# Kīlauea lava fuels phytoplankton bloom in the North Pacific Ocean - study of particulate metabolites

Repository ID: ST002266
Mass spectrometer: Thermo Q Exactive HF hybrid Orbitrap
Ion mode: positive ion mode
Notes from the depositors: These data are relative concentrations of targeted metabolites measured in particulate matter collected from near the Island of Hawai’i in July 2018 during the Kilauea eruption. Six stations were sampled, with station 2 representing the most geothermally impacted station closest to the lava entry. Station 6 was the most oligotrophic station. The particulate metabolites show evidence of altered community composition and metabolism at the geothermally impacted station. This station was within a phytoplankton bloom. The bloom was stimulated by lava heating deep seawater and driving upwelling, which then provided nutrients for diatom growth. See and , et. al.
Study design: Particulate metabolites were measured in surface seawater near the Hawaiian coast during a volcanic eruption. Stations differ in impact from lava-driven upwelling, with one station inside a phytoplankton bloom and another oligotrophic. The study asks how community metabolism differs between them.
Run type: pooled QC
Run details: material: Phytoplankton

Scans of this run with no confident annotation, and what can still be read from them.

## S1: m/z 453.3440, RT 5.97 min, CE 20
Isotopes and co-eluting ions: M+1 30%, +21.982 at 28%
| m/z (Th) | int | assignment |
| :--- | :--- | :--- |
| 453.344 | 100 | precursor |
| 435.333 | 12 | C24H43N4O3+ |
| 425.877 | 1 |  |
| 316.912 | 1 |  |
| 219.037 | 4 |  |
| 183.003 | 1 |  |
| 129.025 | 1 |  |
| 66.983 | 1 |  |
Best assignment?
Tentatively O=C1CCCCC(=O)NCCCCCCNC(=O)CCCCC(=O)NCCCCCCN1 (C24H44N4O4, [M+H]+). Class: Lactams. A better scan would help confirm this. Estimated probability 0.63.
Structure candidates for C24H44N4O4 [M+H]+, most likely first: O=C1CCCCC(=O)NCCCCCCNC(=O)CCCCC(=O)NCCCCCCN1: 0.63 | something else: 0.37

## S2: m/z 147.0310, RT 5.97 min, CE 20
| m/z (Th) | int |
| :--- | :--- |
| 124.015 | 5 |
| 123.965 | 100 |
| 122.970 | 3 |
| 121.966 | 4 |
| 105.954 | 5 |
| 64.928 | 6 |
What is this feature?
Reads as inorganic or metal-containing ion. Estimated probability 0.80. The spectrum may be mixed.

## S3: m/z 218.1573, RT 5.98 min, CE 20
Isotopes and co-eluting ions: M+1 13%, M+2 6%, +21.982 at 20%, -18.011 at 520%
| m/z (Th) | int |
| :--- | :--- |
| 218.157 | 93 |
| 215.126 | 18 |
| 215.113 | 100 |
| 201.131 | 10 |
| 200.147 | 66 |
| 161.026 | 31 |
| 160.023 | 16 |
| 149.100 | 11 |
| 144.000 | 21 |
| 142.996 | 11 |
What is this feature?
Best ion formula, uncertain: C11H24NOS+.
